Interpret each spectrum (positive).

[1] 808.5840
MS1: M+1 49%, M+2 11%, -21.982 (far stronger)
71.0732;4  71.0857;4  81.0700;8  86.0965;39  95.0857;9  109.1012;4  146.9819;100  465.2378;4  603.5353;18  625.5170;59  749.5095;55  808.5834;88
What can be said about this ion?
Neutral losses: C3H9N to 749.5095. Ion C44H84NNaO8P+, likely [M+Na]+ of C44H84NO8P; structure open. Class: Glycerophospholipids. Estimated probability 0.72. RT = 5.6 min CE 30.

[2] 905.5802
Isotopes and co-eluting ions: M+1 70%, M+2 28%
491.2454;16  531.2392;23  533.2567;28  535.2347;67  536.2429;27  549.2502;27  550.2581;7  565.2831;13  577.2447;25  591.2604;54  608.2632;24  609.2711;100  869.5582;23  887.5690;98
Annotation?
Neutral losses: H2O to 887.5690, 2 H2O to 869.5582. Best ion formula, uncertain: C55H77N4O7+. Estimated probability 0.52. RT = 5.6 min CE 30.

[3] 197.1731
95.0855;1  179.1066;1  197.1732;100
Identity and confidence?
Composition C12H22NO+; not identified further. The selected precursor is its M+1 isotope peak. The spectrum may be mixed. RT = 5.6 min CE 30.

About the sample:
Species: Arabidopsis thaliana
Mass spectrometer: Thermo Q Exactive HF hybrid Orbitrap
Sample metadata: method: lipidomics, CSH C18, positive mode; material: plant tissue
Data set: Arabidopsis Nit1 knockout metabolomics
Repository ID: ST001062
